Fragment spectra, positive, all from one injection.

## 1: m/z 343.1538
105.0346; 27.7,
121.0637; 3.7,
133.9684; 4.7,
137.0618; 3.8,
149.0612; 11.3,
156.9742; 4.1,
163.0416; 2.9,
163.0750; 100.0 (C10H11O2+),
164.0569; 6.1,
164.0814; 14.2,
164.9088; 2.7,
265.0081; 2.6,
267.0041; 2.9,
309.2046; 3.2,
318.8974; 4.3,
320.9893; 4.4,
341.1916; 3.5
Identity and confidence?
[M+H]+ of C20H22O5; best candidate, uncertain: Di(propylene glycol) dibenzoate, CC(COCC(C)OC(=O)c1ccccc1)OC(=O)c1ccccc1. Class: Benzene and substituted derivatives. A better scan would help confirm this. Retention time: 5.2 min.
Ranked candidates for C20H22O5 [M+H]+: Di(propylene glycol) dibenzoate, CC(COCC(C)OC(=O)c1ccccc1)OC(=O)c1ccccc1 0.64; 2-(2-benzoyloxypropoxy)propyl benzoate, CC(COC(=O)c1ccccc1)OCC(C)OC(=O)c1ccccc1 0.08; 3-(3-benzoyloxypropoxy)propyl benzoate, O=C(OCCCOCCCOC(=O)c1ccccc1)c1ccccc1 0.07; 2-(1-benzoyloxypropan-2-yloxy)propyl benzoate, CC(COC(=O)c1ccccc1)OC(C)COC(=O)c1ccccc1 0.07; other 0.14

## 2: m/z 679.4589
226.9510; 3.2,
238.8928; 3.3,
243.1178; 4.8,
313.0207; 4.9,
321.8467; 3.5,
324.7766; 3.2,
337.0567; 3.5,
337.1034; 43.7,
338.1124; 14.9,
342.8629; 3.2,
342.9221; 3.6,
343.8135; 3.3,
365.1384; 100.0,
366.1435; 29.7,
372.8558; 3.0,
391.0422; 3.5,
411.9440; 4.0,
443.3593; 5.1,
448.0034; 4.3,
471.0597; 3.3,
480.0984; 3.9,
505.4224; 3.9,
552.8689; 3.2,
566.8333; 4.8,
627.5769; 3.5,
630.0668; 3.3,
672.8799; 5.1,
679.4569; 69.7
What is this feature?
Ion formula probably C33H68NaO12+. Another ion of the same compound would help confirm this. Retention time: 5.2 min.

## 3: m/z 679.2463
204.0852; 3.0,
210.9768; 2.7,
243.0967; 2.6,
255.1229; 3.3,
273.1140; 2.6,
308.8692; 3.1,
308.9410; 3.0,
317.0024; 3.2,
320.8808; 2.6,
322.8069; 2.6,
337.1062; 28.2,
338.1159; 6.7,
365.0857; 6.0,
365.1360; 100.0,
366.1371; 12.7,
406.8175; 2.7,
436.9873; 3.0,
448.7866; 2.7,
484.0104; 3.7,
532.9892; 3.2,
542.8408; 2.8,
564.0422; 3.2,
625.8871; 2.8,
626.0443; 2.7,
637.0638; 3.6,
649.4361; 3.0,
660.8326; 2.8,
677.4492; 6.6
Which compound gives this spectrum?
Formula candidates: C33H40N2NaO12+ (score 0.12, explains 61%). Retention time: 5.3 min.

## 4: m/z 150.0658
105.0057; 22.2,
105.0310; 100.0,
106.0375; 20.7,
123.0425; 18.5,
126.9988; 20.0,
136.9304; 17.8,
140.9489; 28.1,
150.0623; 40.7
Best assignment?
Ion formula probably C7H8N3O+. A better scan would help confirm this. Retention time: 5.3 min.

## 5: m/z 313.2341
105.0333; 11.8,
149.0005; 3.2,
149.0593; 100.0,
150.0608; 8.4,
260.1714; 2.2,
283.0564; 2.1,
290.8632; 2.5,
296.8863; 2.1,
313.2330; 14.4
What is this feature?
Ion formula probably C16H34NaO4+. Another ion of the same compound would help confirm this. Retention time: 5.6 min.

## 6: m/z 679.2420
164.9302; 8.9,
194.8848; 8.1,
248.9340; 5.9,
249.0149; 4.9,
264.9566; 6.2,
285.9049; 6.7,
297.0658; 6.2,
313.2602; 6.4,
318.8658; 7.4,
337.1037; 55.4,
338.1097; 19.5,
339.1058; 4.9,
365.1383; 100.0,
366.1429; 19.5,
366.3875; 5.2,
378.8287; 7.6,
410.9553; 13.5,
489.0714; 6.9 (C21H13N8O5S+),
498.0876; 5.4 (C25H16N5O5S+),
519.0709; 5.9,
546.1253; 6.4,
560.4707; 9.4,
585.6932; 5.7,
593.1197; 6.4,
593.7089; 5.7,
631.5060; 6.9,
654.8773; 4.9,
665.0578; 5.4
Identity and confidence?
Ion formula probably C35H35N8O5S+. Retention time: 5.7 min.
Ranked candidates for C35H34N8O5S [M+H]+: [C-]#[N+]C(=Cc1cc2c(s1)-c1ccc(N(C)CCOC(=O)NCc3ccc(COc4nc(N)nc5nc[nH]c45)cc3)cc1C2(C)C)C(=O)OC 0.19; COC(=O)C(C#N)=Cc1cc2c(s1)-c1ccc(N(C)CCOC(=O)NCc3ccc(COc4nc(N)nc5nc[nH]c45)cc3)cc1C2(C)C 0.06; other 0.75

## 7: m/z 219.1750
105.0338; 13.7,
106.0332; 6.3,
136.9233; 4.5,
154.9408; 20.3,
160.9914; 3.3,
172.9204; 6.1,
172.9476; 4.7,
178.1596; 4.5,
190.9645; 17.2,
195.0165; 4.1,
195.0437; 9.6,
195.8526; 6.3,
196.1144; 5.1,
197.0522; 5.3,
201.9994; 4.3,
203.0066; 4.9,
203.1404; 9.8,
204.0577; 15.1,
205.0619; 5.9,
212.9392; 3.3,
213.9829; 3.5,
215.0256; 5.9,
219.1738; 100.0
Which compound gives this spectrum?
Ion formula probably C15H23O+. A better scan would help confirm this. Retention time: 6.0 min.

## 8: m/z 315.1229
105.0307; 12.1,
149.0598; 100.0 (C9H9O2+),
150.0644; 11.0,
190.9449; 2.3
Best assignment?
Likely Diethylene glycol dibenzoate, O=C(OCCOCCOC(=O)c1ccccc1)c1ccccc1 (C18H18O5, [M+H]+). A better scan would help confirm this. Retention time: 6.1 min.
Ranked candidates for C18H18O5 [M+H]+: Diethylene glycol dibenzoate, O=C(OCCOCCOC(=O)c1ccccc1)c1ccccc1 0.83; other 0.17

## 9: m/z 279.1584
105.0713; 8.1,
148.9956; 9.0,
149.0237; 100.0 (C8H5O3+),
150.0178; 7.5,
164.9337; 14.8,
205.0423; 5.7,
205.0862; 19.9 (C12H13O3+),
208.8741; 7.5,
211.9349; 9.0,
213.9552; 5.4,
216.9140; 6.0,
216.9482; 5.1,
232.9689; 6.0,
239.0818; 5.7,
241.1549; 11.1,
254.9504; 6.3,
276.9217; 5.4
Annotation?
Tentatively Dibutyl phthalate, CCCCOC(=O)c1ccccc1C(=O)OCCCC or a related isomer (C16H22O4, [M+H]+). Class: Benzene and substituted derivatives. Retention time: 6.2 min.
Ranked candidates for C16H22O4 [M+H]+: Dibutyl phthalate, CCCCOC(=O)c1ccccc1C(=O)OCCCC 0.33; Butyl isobutyl phthalate, CCCCOC(=O)c1ccccc1C(=O)OCC(C)C 0.11; Diisobutyl phthalate, CC(C)COC(=O)c1ccccc1C(=O)OCC(C)C 0.04; other 0.52

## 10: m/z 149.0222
104.1415; 18.5,
105.0329; 65.0 (C7H5O+),
132.0000; 14.4,
132.0436; 13.0,
149.0229; 100.0 (C8H5O3+ precursor)
Best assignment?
Ion formula probably C8H5O3+. A better scan would help confirm this. Retention time: 6.2 min.

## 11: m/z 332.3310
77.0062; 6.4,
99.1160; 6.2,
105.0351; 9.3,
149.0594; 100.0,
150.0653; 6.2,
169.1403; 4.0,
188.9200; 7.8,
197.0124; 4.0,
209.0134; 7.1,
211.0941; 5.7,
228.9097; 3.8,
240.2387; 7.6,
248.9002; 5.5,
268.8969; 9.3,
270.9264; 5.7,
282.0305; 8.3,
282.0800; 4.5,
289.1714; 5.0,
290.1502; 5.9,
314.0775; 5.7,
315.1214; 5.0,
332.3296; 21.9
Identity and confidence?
Composition C23H42N+; not identified further. A better scan would help confirm this. Much of the strong signal is not assigned to this ion. Retention time: 6.3 min.

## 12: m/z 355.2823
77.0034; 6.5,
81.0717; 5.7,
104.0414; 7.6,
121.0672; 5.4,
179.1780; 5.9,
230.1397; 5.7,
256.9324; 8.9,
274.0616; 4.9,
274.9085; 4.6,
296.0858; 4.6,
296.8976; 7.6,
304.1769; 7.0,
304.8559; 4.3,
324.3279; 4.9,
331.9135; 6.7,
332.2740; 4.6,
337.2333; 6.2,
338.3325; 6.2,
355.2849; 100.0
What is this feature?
Ion formula probably C21H39O4+. A better scan would help confirm this. Retention time: 6.6 min.

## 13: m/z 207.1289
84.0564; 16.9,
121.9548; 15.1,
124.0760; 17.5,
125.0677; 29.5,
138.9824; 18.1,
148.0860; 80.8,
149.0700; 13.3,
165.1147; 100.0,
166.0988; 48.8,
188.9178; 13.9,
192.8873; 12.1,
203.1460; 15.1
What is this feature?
Not annotated. Retention time: 6.8 min.

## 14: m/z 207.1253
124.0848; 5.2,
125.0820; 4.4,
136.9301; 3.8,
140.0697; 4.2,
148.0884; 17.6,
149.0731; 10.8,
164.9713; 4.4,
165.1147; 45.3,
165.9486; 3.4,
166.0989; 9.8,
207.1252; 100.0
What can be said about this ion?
Ion C10H15N4O+, likely [M+H]+ of C10H14N4O; structure open. Retention time: 7.0 min.

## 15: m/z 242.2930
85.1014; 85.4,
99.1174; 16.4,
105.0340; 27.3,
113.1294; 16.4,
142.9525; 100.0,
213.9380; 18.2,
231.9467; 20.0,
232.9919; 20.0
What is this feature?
No annotation. Retention time: 7.0 min.

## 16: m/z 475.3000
142.9530; 8.5 (C4O4P+),
157.0171; 8.8,
164.9159; 9.8,
175.0203; 8.8,
200.9568; 9.8,
251.0467; 55.9 (C12H12O4P+),
252.0517; 20.7,
261.0663; 11.5 (C14H14O3P+),
266.8775; 6.8,
296.8787; 11.9,
307.1052; 32.5,
318.8723; 7.1,
325.1142; 7.1,
347.7992; 7.8,
353.0862; 6.8,
363.1718; 100.0 (C20H28O4P+),
364.1734; 24.1,
365.1802; 19.3,
372.1269; 6.8,
404.8622; 7.5,
419.2325; 82.0 (C24H36O4P+),
420.2353; 34.9,
421.2355; 7.8,
459.3548; 7.5,
465.1080; 8.8,
472.3314; 14.2,
473.2680; 17.6,
473.3268; 12.2
Best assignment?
Composition C28H44O4P+; not identified further. A better scan would help confirm this. Retention time: 7.1 min.
Ranked candidates for C28H43O4P [M+H]+: CC(C)(C)CC(C)(C)c1ccc(OP(=O)(O)Oc2ccc(C(C)(C)CC(C)(C)C)cc2)cc1 0.15; bis(2,4-ditert-butylphenyl) hydrogen phosphate, CC(C)(C)c1ccc(OP(=O)(O)Oc2ccc(C(C)(C)C)cc2C(C)(C)C)c(C(C)(C)C)c1 0.05; hexadecyl diphenyl phosphate, CCCCCCCCCCCCCCCCOP(=O)(Oc1ccccc1)Oc1ccccc1 0.03; other 0.77

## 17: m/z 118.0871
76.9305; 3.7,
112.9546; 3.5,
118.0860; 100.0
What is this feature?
Ion formula probably C5H12NO2+. Retention time: 7.3 min.

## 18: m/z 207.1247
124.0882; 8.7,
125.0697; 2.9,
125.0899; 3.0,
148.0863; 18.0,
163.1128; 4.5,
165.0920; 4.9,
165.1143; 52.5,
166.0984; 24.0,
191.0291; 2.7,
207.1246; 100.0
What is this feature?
Composition C10H15N4O+; not identified further. Retention time: 7.5 min.

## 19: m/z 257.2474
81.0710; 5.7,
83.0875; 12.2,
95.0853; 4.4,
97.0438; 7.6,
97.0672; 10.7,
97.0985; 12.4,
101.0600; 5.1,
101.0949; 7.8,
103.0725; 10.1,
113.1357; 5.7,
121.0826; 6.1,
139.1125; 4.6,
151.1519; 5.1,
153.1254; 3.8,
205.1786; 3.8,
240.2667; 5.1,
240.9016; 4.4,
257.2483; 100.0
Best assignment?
Ion C16H33O2+, likely [M+H]+ of C16H32O2; structure open. Retention time: 7.5 min.

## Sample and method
Acquired on: maXis
Run type: blank
Data set: Danone fermentation study
